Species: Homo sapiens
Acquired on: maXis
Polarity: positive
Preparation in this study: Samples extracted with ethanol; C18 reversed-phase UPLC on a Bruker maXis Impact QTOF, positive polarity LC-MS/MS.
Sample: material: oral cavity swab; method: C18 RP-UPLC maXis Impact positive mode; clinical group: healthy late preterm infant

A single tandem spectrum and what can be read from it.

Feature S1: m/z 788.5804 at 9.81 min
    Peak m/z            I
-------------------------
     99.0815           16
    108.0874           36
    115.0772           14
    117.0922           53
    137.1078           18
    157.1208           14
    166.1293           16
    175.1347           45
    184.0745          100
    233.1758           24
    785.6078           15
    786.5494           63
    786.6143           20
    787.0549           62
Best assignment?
Fragments with one fitting formula: 137.1078 C8H13N2+, 115.0772 C6H11O2+.
